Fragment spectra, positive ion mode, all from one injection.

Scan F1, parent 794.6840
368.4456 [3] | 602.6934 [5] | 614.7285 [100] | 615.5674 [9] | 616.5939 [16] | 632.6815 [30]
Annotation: The ion is C48H92NO7+. This scan alone may not settle the call. Some main peaks are unassigned, so the spectrum may be mixed. RT = 1466 s

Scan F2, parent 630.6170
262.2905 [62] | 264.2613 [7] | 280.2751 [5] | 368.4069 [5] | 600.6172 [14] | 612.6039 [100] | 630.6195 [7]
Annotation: Ion formula probably C42H80NO2+. This scan alone may not settle the call. RT = 1478 s

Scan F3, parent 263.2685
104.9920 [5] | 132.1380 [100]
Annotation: Ion formula probably C14H35N2O2+. RT = 1488 s

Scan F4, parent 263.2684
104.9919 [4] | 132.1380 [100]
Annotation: Ion formula probably C14H35N2O2+. RT = 1500 s

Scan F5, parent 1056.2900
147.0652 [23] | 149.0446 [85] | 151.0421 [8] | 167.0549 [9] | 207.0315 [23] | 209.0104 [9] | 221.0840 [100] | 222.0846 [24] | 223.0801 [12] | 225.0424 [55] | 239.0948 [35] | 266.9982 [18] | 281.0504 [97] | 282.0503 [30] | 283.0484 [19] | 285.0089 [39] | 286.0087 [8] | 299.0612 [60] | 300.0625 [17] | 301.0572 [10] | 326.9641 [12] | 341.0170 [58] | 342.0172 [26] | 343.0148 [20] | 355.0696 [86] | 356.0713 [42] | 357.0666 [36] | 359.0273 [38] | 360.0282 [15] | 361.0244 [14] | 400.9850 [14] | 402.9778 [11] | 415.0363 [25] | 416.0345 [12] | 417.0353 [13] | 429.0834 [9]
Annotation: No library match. Formula: undetermined. By mass alone: 149.0446 C5H9O5+, 147.0652 C6H11O4+. RT = 1510 s

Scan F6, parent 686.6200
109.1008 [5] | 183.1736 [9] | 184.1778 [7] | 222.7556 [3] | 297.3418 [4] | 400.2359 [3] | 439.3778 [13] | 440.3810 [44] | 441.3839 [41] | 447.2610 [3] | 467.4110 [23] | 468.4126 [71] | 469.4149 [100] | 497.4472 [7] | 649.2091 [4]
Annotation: Ion formula probably C41H82NO6+. The selected precursor is its M+2 isotope peak. RT = 1515 s

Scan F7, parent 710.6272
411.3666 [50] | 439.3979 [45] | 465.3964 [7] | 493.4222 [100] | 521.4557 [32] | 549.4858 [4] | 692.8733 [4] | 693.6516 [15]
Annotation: The ion is C43H84NO6+. RT = 1519 s

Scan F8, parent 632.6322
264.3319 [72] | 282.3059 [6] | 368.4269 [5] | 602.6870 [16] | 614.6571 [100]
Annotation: Ion formula probably C42H82NO2+. This scan alone may not settle the call. Some main peaks are unassigned, so the spectrum may be mixed. RT = 1520 s

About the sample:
Organism or sample type: Homo sapiens
MS platform: LTQ Velos ETD
Method: LC-MS/MS lipidomics, positive mode
Material: blood plasma
Study: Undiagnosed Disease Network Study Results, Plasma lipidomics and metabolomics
